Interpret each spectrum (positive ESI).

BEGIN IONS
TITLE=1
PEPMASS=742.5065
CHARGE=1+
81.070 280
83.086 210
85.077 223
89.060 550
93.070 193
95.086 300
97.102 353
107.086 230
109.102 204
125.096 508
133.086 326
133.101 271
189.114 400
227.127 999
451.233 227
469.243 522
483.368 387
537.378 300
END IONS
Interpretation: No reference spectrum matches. Tentative formulas, best first: C40H72NO11+ (92% of fragment height). Small ions: 109.102 C8H13+, 107.086 C8H11+, 97.102 C7H13+, 95.086 C7H11+, 93.070 C7H9+, 89.060 C4H9O2+, 85.077 C4H9N2+, 83.086 C6H11+, 81.070 C6H9+. Possible markers: 89.060 (polyethylene glycol unit). Retention time: 358 s.

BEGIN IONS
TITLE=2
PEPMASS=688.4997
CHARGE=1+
81.070 105 C6H9+
83.086 130 C6H11+
95.086 95 C7H11+
97.102 347 C7H13+
107.086 114 C8H11+
125.096 544
171.101 110 C9H15O3+
189.112 553 C9H17O4+
227.128 999 C12H19O4+
228.131 124
245.138 93 C12H21O5+
397.222 440
398.225 111
415.232 310 C21H35O8+
483.367 335 C28H51O6+
484.371 130
653.462 212 C37H65O9+
654.465 115
END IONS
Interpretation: Best ion formula, uncertain: C37H70NO10+. Retention time: 358 s.

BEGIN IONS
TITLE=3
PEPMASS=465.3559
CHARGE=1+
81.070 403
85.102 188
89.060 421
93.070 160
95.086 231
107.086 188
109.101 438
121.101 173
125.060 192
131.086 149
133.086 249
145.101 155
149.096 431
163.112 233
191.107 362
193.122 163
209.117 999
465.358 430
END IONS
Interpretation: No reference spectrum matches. Formula: undetermined. Small ions: 163.112 C11H15O+, 145.101 C11H13+, 131.086 C10H11+, 125.060 C7H9O2+, 109.101 C8H13+, 107.086 C8H11+, 95.086 C7H11+, 93.070 C7H9+, 89.060 C4H9O2+, 85.102 C6H13+. Possible markers: 89.060 (polyethylene glycol unit). Retention time: 359 s.

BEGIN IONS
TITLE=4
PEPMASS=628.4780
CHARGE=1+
81.070 914 C6H9+
83.086 811 C6H11+
85.102 517 C6H13+
89.060 762
95.050 697 C6H7O+
95.086 999 C7H11+
97.102 522 C7H13+
101.060 729 C5H9O2+
107.086 651 C8H11+
109.065 527 C7H9O+
109.101 685 C8H13+
111.081 699 C7H11O+
112.087 684
125.096 806
149.096 773
167.107 681 C10H15O2+
183.102 680 C10H15O3+
291.159 656 C17H23O4+
END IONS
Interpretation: Best ion formula, uncertain: C35H66NO8+. Retention time: 359 s.

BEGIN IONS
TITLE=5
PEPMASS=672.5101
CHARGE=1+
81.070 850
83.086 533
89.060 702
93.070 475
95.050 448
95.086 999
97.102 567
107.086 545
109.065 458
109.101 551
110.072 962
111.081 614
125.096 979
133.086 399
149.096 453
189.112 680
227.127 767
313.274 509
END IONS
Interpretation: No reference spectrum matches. Formula: undetermined. Small ions: 111.081 C7H11O+, 110.072 C5H8N3+, 109.101 C8H13+, 109.065 C7H9O+, 107.086 C8H11+, 97.102 C7H13+, 95.086 C7H11+, 95.050 C6H7O+, 93.070 C7H9+, 89.060 C4H9O2+, 83.086 C6H11+, 81.070 C6H9+. Possible markers: 110.072 (histidine immonium), 89.060 (polyethylene glycol unit). Retention time: 359 s.

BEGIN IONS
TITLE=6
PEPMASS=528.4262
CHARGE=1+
81.070 871 C6H9+
87.045 721 C4H7O2+
89.060 534
93.070 468 C7H9+
95.050 530 C6H7O+
95.086 866 C7H11+
99.046 457
109.102 563 C8H13+
111.081 465 C7H11O+
133.086 378
153.091 578
163.114 383
191.107 924 C12H15O2+
193.123 403 C12H17O2+
209.120 999 C15H15N+•
353.311 534
409.332 550 C25H45O4+
465.356 447 C28H49O5+
END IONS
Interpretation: Best ion formula, uncertain: C30H58NO6+. This scan alone may not settle the call. Retention time: 360 s.

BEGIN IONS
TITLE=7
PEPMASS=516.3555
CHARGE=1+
81.071 83 C6H9+
89.060 362 C4H9O2+
95.087 72
97.102 56 C7H13+
109.065 71 C7H9O+
109.102 51 C8H13+
123.117 48 C9H15+
133.086 179
177.112 68 C8H17O4+
195.123 214 C8H19O5+
227.131 49
245.139 54 C12H21O5+
313.273 113
391.341 999 C22H47O5+
392.353 254
436.399 645
437.403 217
483.368 49
END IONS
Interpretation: Best ion formula, uncertain: C24H54NO8S+. The call may need more than this one scan. Retention time: 360 s.

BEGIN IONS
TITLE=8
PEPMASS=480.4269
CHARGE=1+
81.070 58 C6H9+
83.086 55 C6H11+
85.102 230 C6H13+
89.060 999
95.087 55
97.102 78 C7H13+
133.086 679
177.112 157
239.149 192 C10H23O6+
283.175 127
435.367 178 C24H51O6+
436.372 59
437.339 66
463.401 92 C26H55O6+
464.405 42
465.378 122
480.425 70 precursor
END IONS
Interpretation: [M+NH4]+ of C26H54O6; a weak lead is 2-[2-[2-[2-(2-hexadecoxyethoxy)ethoxy]ethoxy]ethoxy]ethanol, CCCCCCCCCCCCCCCCOCCOCCOCCOCCOCCO or something close to it. Retention time: 360 s.
Candidates for C26H54O6 [M+NH4]+, with the chance of each: 2-[2-[2-[2-(2-hexadecoxyethoxy)ethoxy]ethoxy]ethoxy]ethanol, CCCCCCCCCCCCCCCCOCCOCCOCCOCCOCCO 57% | none of these 43%

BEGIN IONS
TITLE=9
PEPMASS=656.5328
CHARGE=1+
81.070 210 C6H9+
85.102 205 C6H13+
87.045 149 C4H7O2+
89.060 999
95.086 216 C7H11+
97.102 137 C7H13+
107.086 128 C8H11+
109.103 121
111.081 133 C7H11O+
117.091 211 C6H13O2+
123.081 160
125.096 140
126.103 175
133.086 628
149.096 165
151.114 128
177.112 268
313.274 165 C19H37O3+
END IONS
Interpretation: C34H74NO10+; most likely C34H70O10 as [M+NH4]+. No structure assigned. This scan alone may not settle the call. Retention time: 361 s.
Candidates for C34H70O10 [M+NH4]+, with the chance of each: CCCCCCCCCCCCCCCCOCCOCCOCCOCCOCCOCCOCCOCCOCCO 37% | none of these 63%

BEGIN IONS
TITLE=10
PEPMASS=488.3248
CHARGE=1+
85.102 166 C6H13+
89.060 999 C4H9O2+
90.063 48
107.071 68 C4H11O3+
133.086 454
151.096 70 C6H15O4+
177.112 125 C8H17O4+
195.123 452 C8H19O5+
196.126 45
285.279 43 C18H37O2+
391.341 953 C22H47O5+
392.345 284
END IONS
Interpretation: Likely CCCCCCCCCCCCCCOCCOCCOCCOCCOS(=O)(=O)O or a close isomer (C22H46O8S, [M+NH4]+). Retention time: 361 s.
Candidates for C22H46O8S [M+NH4]+, with the chance of each: CCCCCCCCCCCCCCOCCOCCOCCOCCOS(=O)(=O)O 74% | none of these 26%

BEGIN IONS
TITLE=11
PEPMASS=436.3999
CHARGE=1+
81.070 46 C6H9+
85.102 223 C6H13+
89.060 999
90.063 48
95.086 61 C7H11+
97.102 64 C7H13+
107.071 69 C4H11O3+
133.086 504
151.096 69 C6H15O4+
177.112 108
195.123 264 C8H19O5+
239.149 186
391.342 193 C22H47O5+
392.346 75
419.378 105
420.379 50
421.352 130
436.399 47 precursor
END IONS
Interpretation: C24H54NO5+; most likely C24H50O5 as [M+NH4]+. No structure assigned. Retention time: 361 s.
Candidates for C24H50O5 [M+NH4]+, with the chance of each: 2-[2-[2-(2-hexadecoxyethoxy)ethoxy]ethoxy]ethanol, CCCCCCCCCCCCCCCCOCCOCCOCCOCCO 50% | none of these 50%

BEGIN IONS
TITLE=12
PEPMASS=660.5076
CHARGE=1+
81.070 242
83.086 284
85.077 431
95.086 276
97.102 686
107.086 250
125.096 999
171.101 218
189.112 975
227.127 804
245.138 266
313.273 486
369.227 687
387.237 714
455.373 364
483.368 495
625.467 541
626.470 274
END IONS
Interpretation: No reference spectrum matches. Formula: undetermined. Small ions: 171.101 C9H15O3+, 107.086 C8H11+, 97.102 C7H13+, 95.086 C7H11+, 85.077 C4H9N2+, 83.086 C6H11+, 81.070 C6H9+. Retention time: 361 s.

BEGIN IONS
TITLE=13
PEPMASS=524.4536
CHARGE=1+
83.086 45 C6H11+
85.102 200 C6H13+
89.060 999
97.102 53 C7H13+
117.091 41 C6H13O2+
133.086 679
177.112 250
283.175 157 C12H27O7+
285.279 48 C18H37O2+
327.201 96
445.260 174
446.264 45
447.345 40
479.393 182 C26H55O7+
480.396 71
507.427 52 C28H59O7+
509.405 100
524.453 182 precursor
END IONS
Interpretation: C28H62NO7+; most likely C28H58O7 as [M+NH4]+. No structure assigned. Retention time: 362 s.
Candidates for C28H58O7 [M+NH4]+, with the chance of each: CCCCCCCCCCCCCCCCOCCOCCOCCOCCOCCOCCO 50% | none of these 50%

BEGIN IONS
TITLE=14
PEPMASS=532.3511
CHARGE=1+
85.102 171 C6H13+
89.060 999 C4H9O2+
90.063 49
97.102 45 C7H13+
133.086 593
134.089 42
151.096 46 C6H15O4+
177.112 125 C8H17O4+
239.149 268 C10H23O6+
285.278 66 C18H37O2+
435.368 842 C24H51O6+
436.371 280
END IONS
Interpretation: [M+NH4]+ of C24H50O9S; a weak lead is CCCCCCCCCCCCCCOCCOCCOCCOCCOCCOS(=O)(=O)O or something close to it. Likely class: Organic sulfuric acids and derivatives. Retention time: 362 s.
Candidates for C24H50O9S [M+NH4]+, with the chance of each: CCCCCCCCCCCCCCOCCOCCOCCOCCOCCOS(=O)(=O)O 59% | none of these 41%

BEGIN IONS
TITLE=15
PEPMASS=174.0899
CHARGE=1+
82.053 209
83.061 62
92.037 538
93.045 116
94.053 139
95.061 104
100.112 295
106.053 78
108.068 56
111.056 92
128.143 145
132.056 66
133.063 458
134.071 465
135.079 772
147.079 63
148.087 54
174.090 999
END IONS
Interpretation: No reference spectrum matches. Formula: undetermined. Small ions: 134.071 C7H8N3+, 132.056 C7H6N3+, 95.061 C5H7N2+. Retention time: 362 s.

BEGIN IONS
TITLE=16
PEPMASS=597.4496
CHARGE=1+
81.070 614 C6H9+
83.086 290 C6H11+
85.077 848
89.060 506
93.070 346 C7H9+
95.086 884 C7H11+
105.070 284 C8H9+
107.086 582 C8H11+
109.101 683 C8H13+
121.101 414
133.086 330
133.101 314
137.132 999 C10H17+
155.143 437 C10H19O+
253.195 314 C19H25+
453.337 280 C30H45O3+
579.440 546 C38H59O4+
580.444 316
END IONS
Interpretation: Best ion formula, uncertain: C38H61O5+. Another ion of the same compound would help confirm this. Retention time: 363 s.

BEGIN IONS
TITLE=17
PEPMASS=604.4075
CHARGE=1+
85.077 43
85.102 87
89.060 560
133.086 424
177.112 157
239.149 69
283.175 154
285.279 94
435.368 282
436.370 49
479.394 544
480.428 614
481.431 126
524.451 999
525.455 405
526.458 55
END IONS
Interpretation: Best ion formula, uncertain: C28H62NO10S+. The call may need more than this one scan. Retention time: 364 s.

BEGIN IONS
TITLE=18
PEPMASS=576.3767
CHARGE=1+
83.086 43 C6H11+
85.102 172 C6H13+
89.060 999 C4H9O2+
90.063 45
97.102 52 C7H13+
133.086 563
177.112 194 C8H17O4+
283.175 164 C12H27O7+
285.278 95 C18H37O2+
329.304 45 C20H41O3+
479.394 577 C26H55O7+
480.397 214
496.420 79
END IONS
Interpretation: [M+NH4]+ of C26H54O10S; a weak lead is CCCCCCCCCCCCCCOCCOCCOCCOCCOCCOCCOS(=O)(=O)O or something close to it. Likely class: Organic sulfuric acids and derivatives. Retention time: 364 s.
Candidates for C26H54O10S [M+NH4]+, with the chance of each: CCCCCCCCCCCCCCOCCOCCOCCOCCOCCOCCOS(=O)(=O)O 54% | none of these 46%

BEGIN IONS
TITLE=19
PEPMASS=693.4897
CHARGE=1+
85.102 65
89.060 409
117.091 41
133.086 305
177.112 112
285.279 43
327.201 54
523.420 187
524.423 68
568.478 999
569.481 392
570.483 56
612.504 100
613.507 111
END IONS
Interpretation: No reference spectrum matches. Formula: undetermined. Small ions: 89.060 C4H9O2+, 85.102 C6H13+. Possible markers: 89.060 (polyethylene glycol unit). Retention time: 364 s.

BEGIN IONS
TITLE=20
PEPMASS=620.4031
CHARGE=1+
83.086 40 C6H11+
85.102 159 C6H13+
89.060 999 C4H9O2+
90.063 51
97.102 59 C7H13+
117.091 56 C6H13O2+
133.086 611
177.112 210 C8H17O4+
285.278 95 C18H37O2+
327.201 120 C14H31O8+
329.305 58 C20H41O3+
457.349 59
523.420 477 C28H59O8+
524.423 178
540.447 165
541.449 61
END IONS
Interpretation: Likely CCCCCCCCCCCCCCOCCOCCOCCOCCOCCOCCOCCOS(=O)(=O)O or a close isomer (C28H58O11S, [M+NH4]+). Likely class: Organic sulfuric acids and derivatives. Retention time: 364 s.
Candidates for C28H58O11S [M+NH4]+, with the chance of each: CCCCCCCCCCCCCCOCCOCCOCCOCCOCCOCCOCCOS(=O)(=O)O 71% | none of these 29%

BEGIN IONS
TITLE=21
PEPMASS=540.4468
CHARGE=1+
83.086 43 C6H11+
85.102 177 C6H13+
87.045 49 C4H7O2+
89.060 999
90.063 45
97.102 54 C7H13+
117.091 51 C6H13O2+
133.086 552
134.089 41
177.112 181
285.278 63 C18H37O2+
327.201 91 C14H31O8+
329.305 40
523.420 132 C28H59O8+
524.424 49
END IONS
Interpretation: [M+NH4]+ of C28H58O8; a weak lead is CCCCCCCCCCCCCCOCCOCCOCCOCCOCCOCCOCCO or something close to it. Likely class: Organooxygen compounds. Retention time: 364 s.
Candidates for C28H58O8 [M+NH4]+, with the chance of each: CCCCCCCCCCCCCCOCCOCCOCCOCCOCCOCCOCCO 53% | none of these 47%

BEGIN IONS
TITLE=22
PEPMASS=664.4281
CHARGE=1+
83.086 44 C6H11+
85.102 158 C6H13+
87.045 57 C4H7O2+
89.060 999 C4H9O2+
90.063 43
97.102 59 C7H13+
117.091 82 C6H13O2+
133.086 608
177.112 209 C8H17O4+
285.278 90 C18H37O2+
329.304 62 C20H41O3+
371.227 76 C16H35O9+
495.266 43
501.375 82
567.446 327 C30H63O9+
568.453 149
584.473 183
585.477 75
END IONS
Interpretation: [M+NH4]+ of C30H62O12S; a weak lead is CCCCCCCCCCCCCCOCCOCCOCCOCCOCCOCCOCCOCCOS(=O)(=O)O or something close to it. Retention time: 364 s.
Candidates for C30H62O12S [M+NH4]+, with the chance of each: CCCCCCCCCCCCCCOCCOCCOCCOCCOCCOCCOCCOCCOS(=O)(=O)O 68% | none of these 32%

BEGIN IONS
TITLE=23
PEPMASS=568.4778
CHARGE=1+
81.070 70 C6H9+
85.102 191 C6H13+
87.045 70 C4H7O2+
89.060 999
95.086 67 C7H11+
97.102 65 C7H13+
117.091 75 C6H13O2+
133.086 682
137.096 132 C9H13O+
155.107 65 C9H15O2+
177.112 250
285.279 68 C18H37O2+
327.201 107 C14H31O8+
489.288 78
523.420 196 C28H59O8+
524.423 81
553.431 73
568.479 310 precursor
END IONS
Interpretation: [M+NH4]+ of C30H62O8; a weak lead is CCCCCCCCCCCCCCCCOCCOCCOCCOCCOCCOCCOCCO or something close to it. This scan alone may not settle the call. Retention time: 365 s.
Candidates for C30H62O8 [M+NH4]+, with the chance of each: CCCCCCCCCCCCCCCCOCCOCCOCCOCCOCCOCCOCCO 35% | none of these 65%

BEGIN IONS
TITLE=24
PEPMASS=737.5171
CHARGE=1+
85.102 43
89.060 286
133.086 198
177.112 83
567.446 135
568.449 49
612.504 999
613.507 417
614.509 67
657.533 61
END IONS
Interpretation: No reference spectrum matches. Formula: undetermined. Small ions: 89.060 C4H9O2+. Possible markers: 89.060 (polyethylene glycol unit). Retention time: 365 s.

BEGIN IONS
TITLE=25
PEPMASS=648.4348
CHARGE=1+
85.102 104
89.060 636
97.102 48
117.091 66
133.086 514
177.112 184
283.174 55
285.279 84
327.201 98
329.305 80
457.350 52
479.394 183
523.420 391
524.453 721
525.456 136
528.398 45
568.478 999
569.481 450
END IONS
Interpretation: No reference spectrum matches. Formula: undetermined. Neutral losses: SO3 to 568.478. Small ions: 117.091 C6H13O2+, 89.060 C4H9O2+, 85.102 C6H13+. Possible markers: 89.060 (polyethylene glycol unit). Retention time: 366 s.

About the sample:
Listed for the study as a whole: Homo sapiens, environmental samples
Instrument: Orbitrap (Q-Exactive)
Study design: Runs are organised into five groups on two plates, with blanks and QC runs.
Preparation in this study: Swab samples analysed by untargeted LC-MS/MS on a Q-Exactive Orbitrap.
Material: swab
